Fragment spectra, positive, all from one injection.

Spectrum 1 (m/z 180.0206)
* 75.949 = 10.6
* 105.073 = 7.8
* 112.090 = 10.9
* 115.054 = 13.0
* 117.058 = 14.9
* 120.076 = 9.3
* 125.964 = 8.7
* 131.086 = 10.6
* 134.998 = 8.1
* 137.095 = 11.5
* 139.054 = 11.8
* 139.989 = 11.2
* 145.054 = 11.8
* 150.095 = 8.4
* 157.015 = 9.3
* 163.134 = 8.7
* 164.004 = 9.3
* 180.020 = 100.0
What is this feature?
Ion C9H7ClNO+, likely [M+H]+ of C9H6ClNO; structure open. tR 130 s.

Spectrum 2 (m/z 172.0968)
* 80.017 = 4.2
* 83.050 = 2.8 "C5H7O+ (C3H7NO2 lost)"
* 83.086 = 8.7 "C6H11+ (C2H3NO3 lost)"
* 88.012 = 4.6
* 88.953 = 2.3
* 108.065 = 4.5 "C3H10NO3+ (C5H4 lost)"
* 118.986 = 3.3
* 126.091 = 66.9 "C7H12NO+ (CH2O2 lost)"
* 127.095 = 7.4
* 143.998 = 3.4
* 144.077 = 3.1
* 144.098 = 2.9
* 150.012 = 13.1
* 152.952 = 4.5
* 155.059 = 3.2
* 155.975 = 3.3
* 167.973 = 3.7
* 172.097 = 100.0 "C8H14NO3+ precursor"
What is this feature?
Ion C8H14NO3+, likely [M+H]+ of C8H13NO3; structure open. Class: Carboxylic acids and derivatives. This scan alone may not settle the call. tR 139 s.

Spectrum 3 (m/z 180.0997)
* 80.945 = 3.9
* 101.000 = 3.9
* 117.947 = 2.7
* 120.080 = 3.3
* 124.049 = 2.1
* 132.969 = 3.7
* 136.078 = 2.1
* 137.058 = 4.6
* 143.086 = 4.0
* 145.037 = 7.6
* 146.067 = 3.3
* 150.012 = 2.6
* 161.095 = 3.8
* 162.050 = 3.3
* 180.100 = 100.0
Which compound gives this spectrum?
Tentative composition C8H15NNaO2+. This scan alone may not settle the call. tR 141 s.

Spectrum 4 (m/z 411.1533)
* 86.105 = 4.0
* 158.115 = 4.5
* 189.033 = 3.4
* 200.141 = 3.8
* 207.055 = 12.4 "C13H7N2O+"
* 233.067 = 3.7
* 251.081 = 13.9 "C15H11N2O2+"
* 259.082 = 4.0
* 277.090 = 3.9
* 321.122 = 13.7 "C19H17N2O3+ (C3H6O3 lost)"
* 322.115 = 3.7
* 351.135 = 3.3
* 365.149 = 100.0 "C21H21N2O4+ (CH2O2 lost)"
* 366.147 = 9.4
* 409.203 = 4.5
* 409.241 = 4.9
Identity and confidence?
Tentative composition C22H23N2O6+. This scan alone may not settle the call. tR 144 s.
Structure candidates for C22H22N2O6 [M+H]+, most likely first: COc1cccc(C2NC(Cc3ccccc3)(C(=O)O)C3C(=O)N(C)C(=O)C23)c1O (0.10); CCC1(C(=O)O)NC(c2cccc(OC)c2O)C2C(=O)N(c3ccccc3)C(=O)C21 (0.09); not listed (0.81)

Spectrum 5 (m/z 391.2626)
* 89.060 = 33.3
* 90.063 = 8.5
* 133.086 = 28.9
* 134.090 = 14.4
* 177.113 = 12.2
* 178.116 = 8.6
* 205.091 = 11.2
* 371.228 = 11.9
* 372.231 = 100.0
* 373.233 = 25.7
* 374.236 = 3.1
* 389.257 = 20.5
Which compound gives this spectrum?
Fragments with one fitting formula: 133.086 C6H13O3+, 89.060 C4H9O2+. Possible markers: 133.086 (polyethylene glycol unit), 89.060 (polyethylene glycol unit). tR 151 s.

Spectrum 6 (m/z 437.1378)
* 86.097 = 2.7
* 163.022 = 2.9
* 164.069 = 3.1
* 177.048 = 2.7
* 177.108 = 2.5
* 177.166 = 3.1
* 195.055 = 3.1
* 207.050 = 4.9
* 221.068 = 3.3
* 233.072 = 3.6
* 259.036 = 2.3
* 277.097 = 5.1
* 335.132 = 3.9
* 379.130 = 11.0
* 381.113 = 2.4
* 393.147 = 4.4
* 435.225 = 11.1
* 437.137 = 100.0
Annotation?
Neutral losses: CO2 to 393.147. tR 156 s.

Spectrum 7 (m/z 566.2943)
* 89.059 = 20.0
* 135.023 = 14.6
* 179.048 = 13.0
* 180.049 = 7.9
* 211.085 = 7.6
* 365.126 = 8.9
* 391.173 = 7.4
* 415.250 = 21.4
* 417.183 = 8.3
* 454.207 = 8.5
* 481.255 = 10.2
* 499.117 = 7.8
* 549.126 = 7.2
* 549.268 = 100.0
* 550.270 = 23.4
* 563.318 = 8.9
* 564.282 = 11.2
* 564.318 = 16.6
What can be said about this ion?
Neutral losses: NH3 to 549.268. Fragments with one fitting formula: 89.059 C4H9O2+. Possible markers: 89.059 (polyethylene glycol unit). tR 157 s.

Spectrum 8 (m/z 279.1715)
* 86.099 = 4.8
* 95.084 = 5.8
* 96.067 = 6.5
* 120.081 = 100.0 "C8H10N+"
* 121.085 = 4.7
* 131.118 = 5.8 "C6H15N2O+"
* 137.131 = 5.0
* 147.042 = 4.8
* 163.035 = 6.7
* 174.060 = 6.9
* 187.113 = 6.9
* 188.109 = 6.7
* 188.145 = 5.0
* 233.168 = 7.6
* 245.087 = 5.2
* 251.081 = 6.5
* 252.050 = 5.4
* 279.170 = 19.2 "C15H23N2O3+ precursor"
Best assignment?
Ion C15H23N2O3+, likely [M+H]+ of C15H22N2O3; structure open. tR 158 s.
Structure candidates for C15H22N2O3 [M+H]+, most likely first: H-Phe-Leu-OH, CC(C)CC(NC(=O)C(N)Cc1ccccc1)C(=O)O (0.09); Phenylalanylisoleucine, CCC(C)C(NC(=O)C(N)Cc1ccccc1)C(=O)O (0.04); not listed (0.87)

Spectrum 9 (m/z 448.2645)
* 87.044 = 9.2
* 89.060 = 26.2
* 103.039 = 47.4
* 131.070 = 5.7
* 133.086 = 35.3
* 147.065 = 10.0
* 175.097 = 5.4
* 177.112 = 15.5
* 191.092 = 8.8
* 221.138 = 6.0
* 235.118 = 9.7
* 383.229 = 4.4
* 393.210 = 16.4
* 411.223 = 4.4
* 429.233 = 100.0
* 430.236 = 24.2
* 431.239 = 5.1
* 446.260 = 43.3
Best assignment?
Fragments with one fitting formula: 133.086 C6H13O3+, 131.070 C6H11O3+, 103.039 C4H7O3+, 89.060 C4H9O2+, 87.044 C4H7O2+. Possible markers: 133.086 (polyethylene glycol unit), 89.060 (polyethylene glycol unit). tR 161 s.

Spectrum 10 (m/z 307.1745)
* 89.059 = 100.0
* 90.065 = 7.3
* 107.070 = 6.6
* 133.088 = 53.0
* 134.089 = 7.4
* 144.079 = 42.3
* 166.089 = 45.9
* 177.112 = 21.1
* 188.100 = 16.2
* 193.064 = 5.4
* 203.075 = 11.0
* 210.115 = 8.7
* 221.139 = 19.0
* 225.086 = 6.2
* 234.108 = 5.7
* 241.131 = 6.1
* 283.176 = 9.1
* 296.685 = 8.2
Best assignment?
Fragments with one fitting formula: 107.070 C4H11O3+, 89.059 C4H9O2+. Possible markers: 89.059 (polyethylene glycol unit). tR 181 s.

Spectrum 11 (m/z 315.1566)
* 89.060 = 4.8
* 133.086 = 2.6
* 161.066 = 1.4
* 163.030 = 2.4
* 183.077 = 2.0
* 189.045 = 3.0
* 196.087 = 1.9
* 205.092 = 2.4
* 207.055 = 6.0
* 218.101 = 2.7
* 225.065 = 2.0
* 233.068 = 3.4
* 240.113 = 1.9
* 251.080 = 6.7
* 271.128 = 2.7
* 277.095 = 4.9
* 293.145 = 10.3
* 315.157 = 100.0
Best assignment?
Tentative composition C19H23O4+. This scan alone may not settle the call. tR 181 s.

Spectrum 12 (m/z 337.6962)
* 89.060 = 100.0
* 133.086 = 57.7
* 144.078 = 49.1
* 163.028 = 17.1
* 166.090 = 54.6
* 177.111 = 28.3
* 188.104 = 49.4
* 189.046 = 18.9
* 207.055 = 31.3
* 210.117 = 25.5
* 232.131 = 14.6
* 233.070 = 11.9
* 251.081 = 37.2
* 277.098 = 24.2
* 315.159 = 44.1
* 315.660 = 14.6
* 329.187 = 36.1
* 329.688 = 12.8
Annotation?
Fragments with one fitting formula: 133.086 C6H13O3+, 89.060 C4H9O2+. Possible markers: 133.086 (polyethylene glycol unit), 89.060 (polyethylene glycol unit). tR 185 s.

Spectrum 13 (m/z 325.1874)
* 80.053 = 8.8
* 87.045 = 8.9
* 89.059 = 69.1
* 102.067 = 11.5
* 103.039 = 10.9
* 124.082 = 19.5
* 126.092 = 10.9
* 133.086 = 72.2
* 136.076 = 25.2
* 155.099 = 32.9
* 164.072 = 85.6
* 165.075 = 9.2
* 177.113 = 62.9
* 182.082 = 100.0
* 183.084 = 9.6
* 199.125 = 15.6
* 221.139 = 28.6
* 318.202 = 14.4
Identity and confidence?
Fragments with one fitting formula: 133.086 C6H13O3+, 126.092 C7H12NO+, 103.039 C4H7O3+, 89.059 C4H9O2+, 87.045 C4H7O2+. Possible markers: 133.086 (polyethylene glycol unit), 89.059 (polyethylene glycol unit). tR 186 s.

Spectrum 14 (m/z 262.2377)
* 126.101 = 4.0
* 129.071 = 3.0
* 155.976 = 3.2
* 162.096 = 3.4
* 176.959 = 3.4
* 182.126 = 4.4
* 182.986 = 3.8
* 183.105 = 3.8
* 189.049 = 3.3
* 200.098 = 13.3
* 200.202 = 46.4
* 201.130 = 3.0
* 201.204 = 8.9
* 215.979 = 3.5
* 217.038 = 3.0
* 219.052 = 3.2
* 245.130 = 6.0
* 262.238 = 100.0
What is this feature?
Tentative composition C14H32NO3+. tR 207 s.

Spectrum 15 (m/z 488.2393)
* 133.087 = 3.4
* 225.103 = 3.1
* 285.123 = 4.9 "C16H17N2O3+"
* 287.140 = 3.0
* 299.142 = 8.1 "C22H19O+"
* 305.098 = 3.0
* 345.146 = 100.0
* 346.075 = 3.3
* 346.145 = 14.3 "C22H20NO3+"
* 347.138 = 3.5
* 468.209 = 3.2
* 470.215 = 4.6
* 485.210 = 3.2
* 488.244 = 25.3 "C25H34N3O7+ precursor"
Annotation?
The ion is C25H34N3O7+. This scan alone may not settle the call. tR 218 s.

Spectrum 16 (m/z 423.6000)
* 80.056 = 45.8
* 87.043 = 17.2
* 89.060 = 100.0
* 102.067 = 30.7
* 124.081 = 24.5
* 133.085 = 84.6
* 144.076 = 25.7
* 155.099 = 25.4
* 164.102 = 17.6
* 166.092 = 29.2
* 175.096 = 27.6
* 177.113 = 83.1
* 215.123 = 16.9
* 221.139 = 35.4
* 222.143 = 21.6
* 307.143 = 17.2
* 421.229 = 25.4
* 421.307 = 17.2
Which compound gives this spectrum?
Fragments with one fitting formula: 89.060 C4H9O2+, 87.043 C4H7O2+. Possible markers: 89.060 (polyethylene glycol unit). tR 220 s.

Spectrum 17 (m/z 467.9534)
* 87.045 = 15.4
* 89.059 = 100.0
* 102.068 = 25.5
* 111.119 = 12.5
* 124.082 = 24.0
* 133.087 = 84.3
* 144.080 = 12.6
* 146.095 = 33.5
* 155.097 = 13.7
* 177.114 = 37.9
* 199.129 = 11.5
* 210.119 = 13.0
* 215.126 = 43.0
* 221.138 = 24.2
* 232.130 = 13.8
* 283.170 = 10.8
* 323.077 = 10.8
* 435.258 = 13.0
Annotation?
Fragments with one fitting formula: 89.059 C4H9O2+, 87.045 C4H7O2+. Possible markers: 89.059 (polyethylene glycol unit). tR 224 s.

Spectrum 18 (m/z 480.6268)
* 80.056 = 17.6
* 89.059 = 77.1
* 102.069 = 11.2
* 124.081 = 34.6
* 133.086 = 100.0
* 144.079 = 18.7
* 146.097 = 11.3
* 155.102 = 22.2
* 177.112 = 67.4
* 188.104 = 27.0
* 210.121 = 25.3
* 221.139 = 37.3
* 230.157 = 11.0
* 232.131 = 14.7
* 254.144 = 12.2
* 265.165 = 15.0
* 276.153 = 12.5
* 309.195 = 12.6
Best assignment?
Fragments with one fitting formula: 133.086 C6H13O3+, 89.059 C4H9O2+. Possible markers: 133.086 (polyethylene glycol unit), 89.059 (polyethylene glycol unit). tR 225 s.

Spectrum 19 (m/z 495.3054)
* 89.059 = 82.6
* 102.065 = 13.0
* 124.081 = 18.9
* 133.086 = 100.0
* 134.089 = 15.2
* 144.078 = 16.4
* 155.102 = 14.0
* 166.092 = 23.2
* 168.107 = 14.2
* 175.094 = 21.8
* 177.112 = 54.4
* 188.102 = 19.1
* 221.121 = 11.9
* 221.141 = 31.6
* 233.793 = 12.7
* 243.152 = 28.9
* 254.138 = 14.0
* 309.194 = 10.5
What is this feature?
Fragments with one fitting formula: 133.086 C6H13O3+, 89.059 C4H9O2+. Possible markers: 133.086 (polyethylene glycol unit), 89.059 (polyethylene glycol unit). tR 227 s.

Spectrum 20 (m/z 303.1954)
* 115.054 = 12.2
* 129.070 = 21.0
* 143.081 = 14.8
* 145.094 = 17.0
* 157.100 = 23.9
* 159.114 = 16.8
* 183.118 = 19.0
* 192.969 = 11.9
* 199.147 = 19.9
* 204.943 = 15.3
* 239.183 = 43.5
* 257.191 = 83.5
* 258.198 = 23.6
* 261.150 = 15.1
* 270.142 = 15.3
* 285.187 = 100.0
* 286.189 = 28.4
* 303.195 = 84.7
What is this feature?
The ion is C19H27O3+. tR 228 s.

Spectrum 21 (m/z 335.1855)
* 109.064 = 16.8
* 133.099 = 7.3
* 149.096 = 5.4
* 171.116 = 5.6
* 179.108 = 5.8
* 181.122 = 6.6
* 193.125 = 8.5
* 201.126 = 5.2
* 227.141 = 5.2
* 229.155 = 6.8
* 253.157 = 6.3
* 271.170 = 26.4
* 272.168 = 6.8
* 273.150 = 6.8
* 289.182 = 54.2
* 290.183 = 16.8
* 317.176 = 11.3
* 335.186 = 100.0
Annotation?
The ion is C19H27O5+. This scan alone may not settle the call. tR 228 s.

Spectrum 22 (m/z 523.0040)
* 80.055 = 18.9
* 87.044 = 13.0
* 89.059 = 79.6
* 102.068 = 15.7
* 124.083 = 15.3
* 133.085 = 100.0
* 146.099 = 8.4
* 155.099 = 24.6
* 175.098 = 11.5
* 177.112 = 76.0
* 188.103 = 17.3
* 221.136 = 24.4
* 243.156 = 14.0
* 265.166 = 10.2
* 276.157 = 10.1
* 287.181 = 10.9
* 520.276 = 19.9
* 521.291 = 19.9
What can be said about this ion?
Fragments with one fitting formula: 89.059 C4H9O2+, 87.044 C4H7O2+. Possible markers: 89.059 (polyethylene glycol unit). tR 230 s.

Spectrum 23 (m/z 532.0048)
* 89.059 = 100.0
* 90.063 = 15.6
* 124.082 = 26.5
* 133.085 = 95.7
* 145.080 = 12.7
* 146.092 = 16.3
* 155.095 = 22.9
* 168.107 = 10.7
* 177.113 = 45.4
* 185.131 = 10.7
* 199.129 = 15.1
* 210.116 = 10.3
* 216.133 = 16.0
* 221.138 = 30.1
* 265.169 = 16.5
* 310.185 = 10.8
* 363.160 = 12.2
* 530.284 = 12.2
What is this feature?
Fragments with one fitting formula: 89.059 C4H9O2+. Possible markers: 89.059 (polyethylene glycol unit). tR 231 s.

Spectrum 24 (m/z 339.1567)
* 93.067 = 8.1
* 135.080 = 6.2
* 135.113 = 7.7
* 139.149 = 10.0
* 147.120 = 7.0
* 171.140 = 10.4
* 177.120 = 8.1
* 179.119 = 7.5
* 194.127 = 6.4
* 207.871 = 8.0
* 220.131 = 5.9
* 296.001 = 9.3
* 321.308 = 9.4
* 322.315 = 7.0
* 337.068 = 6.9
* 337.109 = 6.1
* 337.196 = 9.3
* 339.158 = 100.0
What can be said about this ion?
Tentative composition C19H24NaO4+. tR 239 s.

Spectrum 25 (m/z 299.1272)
* 83.085 = 9.6 "C6H11+"
* 107.050 = 100.0 "C7H7O+"
* 108.053 = 16.3
* 117.071 = 15.7
* 133.064 = 85.0 "C9H9O+"
* 145.067 = 16.8
* 145.109 = 9.8
* 147.079 = 12.0 "C10H11O+"
* 149.057 = 8.9
* 159.082 = 12.0
* 162.059 = 8.3
* 163.078 = 12.6
* 240.064 = 10.5
* 253.119 = 10.5
* 263.107 = 23.7 "C18H15O2+ (2 H2O lost)"
* 264.113 = 8.1
* 281.116 = 41.6 "C18H17O3+ (H2O lost)"
* 282.125 = 10.0 "C18H18O3+•"
Best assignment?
[M+H]+ of C18H18O4; probably Enterolactone, O=C1OCC(Cc2cccc(O)c2)C1Cc1cccc(O)c1 or a near isomer. tR 241 s.
Structure candidates for C18H18O4 [M+H]+, most likely first: Enterolactone, O=C1OCC(Cc2cccc(O)c2)C1Cc1cccc(O)c1 (0.34); 3,4-bis[(4-hydroxyphenyl)methyl]oxolan-2-one, O=C1OCC(Cc2ccc(O)cc2)C1Cc1ccc(O)cc1 (0.06); O=C1OCC(Cc2ccccc2O)C1Cc1cccc(O)c1 (in silico) (0.03); not listed (0.57)

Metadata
Source: Homo sapiens
Mass spectrometer: maXis
Study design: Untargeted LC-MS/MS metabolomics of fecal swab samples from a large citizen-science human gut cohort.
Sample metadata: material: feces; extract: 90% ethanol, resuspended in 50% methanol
Data set: AmericanGut3K dataset
